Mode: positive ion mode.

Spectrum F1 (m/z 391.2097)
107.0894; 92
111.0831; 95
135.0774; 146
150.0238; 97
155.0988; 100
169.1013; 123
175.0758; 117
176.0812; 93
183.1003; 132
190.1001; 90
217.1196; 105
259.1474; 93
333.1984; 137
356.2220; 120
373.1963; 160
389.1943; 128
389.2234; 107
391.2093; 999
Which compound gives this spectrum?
Best ion formula, uncertain: C20H32NaO6+. Elutes at 4.1 min.

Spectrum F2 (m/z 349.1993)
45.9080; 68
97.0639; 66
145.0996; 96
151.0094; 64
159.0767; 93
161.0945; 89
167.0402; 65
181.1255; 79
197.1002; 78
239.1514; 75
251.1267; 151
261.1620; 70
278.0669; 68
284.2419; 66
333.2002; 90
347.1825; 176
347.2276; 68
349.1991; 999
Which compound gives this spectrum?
Best ion formula, uncertain: C20H29O5+. This scan alone may not settle the call. Elutes at 4.2 min.

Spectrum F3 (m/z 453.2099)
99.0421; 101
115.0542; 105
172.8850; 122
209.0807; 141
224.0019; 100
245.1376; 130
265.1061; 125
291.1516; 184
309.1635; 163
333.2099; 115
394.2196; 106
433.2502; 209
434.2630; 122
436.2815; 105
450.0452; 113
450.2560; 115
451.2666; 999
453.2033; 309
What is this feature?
By mass alone: 115.0542 C9H7+. No confident formula. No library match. Elutes at 4.2 min.

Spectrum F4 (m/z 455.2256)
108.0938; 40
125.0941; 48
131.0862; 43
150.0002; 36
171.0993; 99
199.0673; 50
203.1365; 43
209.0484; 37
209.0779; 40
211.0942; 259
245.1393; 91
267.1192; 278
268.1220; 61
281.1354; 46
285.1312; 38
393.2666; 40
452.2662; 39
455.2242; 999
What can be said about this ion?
Best ion formula, uncertain: C21H36NaO9+. (p = 0.64). Elutes at 4.3 min.
Peak assignments: 125.0941 = C6H14NaO+; 131.0862 = C10H11+; 171.0993 = C7H16NaO3+; 209.0779 = C9H14NaO4+; 211.0942 = C9H16NaO4+; 245.1393 = C12H21O5+; 267.1192 = C12H20NaO5+ loss of C9H16O4; 281.1354 = C13H22NaO5+ loss of C8H14O4; 285.1312 = C12H22NaO6+ loss of C9H14O3; 455.2242 = C21H36NaO9+ precursor

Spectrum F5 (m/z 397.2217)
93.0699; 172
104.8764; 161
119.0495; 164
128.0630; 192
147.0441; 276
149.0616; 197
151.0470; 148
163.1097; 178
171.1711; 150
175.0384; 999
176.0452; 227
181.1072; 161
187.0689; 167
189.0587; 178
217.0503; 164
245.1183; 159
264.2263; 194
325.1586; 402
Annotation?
Best ion formula, uncertain: C21H33O7+. May be an in-source fragment. Elutes at 4.3 min.

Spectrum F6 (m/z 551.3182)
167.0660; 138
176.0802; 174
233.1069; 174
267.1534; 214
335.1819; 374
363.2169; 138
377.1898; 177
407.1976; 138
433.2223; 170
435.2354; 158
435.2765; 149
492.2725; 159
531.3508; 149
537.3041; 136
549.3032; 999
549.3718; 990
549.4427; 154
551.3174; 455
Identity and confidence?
No confident formula. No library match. Elutes at 4.5 min.

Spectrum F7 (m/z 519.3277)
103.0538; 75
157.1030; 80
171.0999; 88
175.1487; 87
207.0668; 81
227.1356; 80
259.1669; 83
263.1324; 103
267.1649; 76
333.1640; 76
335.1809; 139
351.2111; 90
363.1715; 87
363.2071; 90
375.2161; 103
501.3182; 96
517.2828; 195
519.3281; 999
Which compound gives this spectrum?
Best ion formula, uncertain: C28H48NaO7+. This scan alone may not settle the call. Elutes at 4.6 min.

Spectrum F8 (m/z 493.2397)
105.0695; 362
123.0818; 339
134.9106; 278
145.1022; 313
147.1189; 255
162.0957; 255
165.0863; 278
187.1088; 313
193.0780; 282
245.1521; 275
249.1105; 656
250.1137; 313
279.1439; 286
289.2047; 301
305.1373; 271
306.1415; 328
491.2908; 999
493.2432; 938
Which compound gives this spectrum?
By mass alone: 105.0695 C8H9+. No confident formula. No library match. Elutes at 4.7 min.

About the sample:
Source given for the study: Homo sapiens
Acquired on: maXis
Preparation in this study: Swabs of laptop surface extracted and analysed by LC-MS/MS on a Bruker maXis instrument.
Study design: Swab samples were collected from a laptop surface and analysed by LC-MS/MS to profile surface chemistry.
Sample: material: laptop surface swab; setting: laptop surface
Study: laptop v3
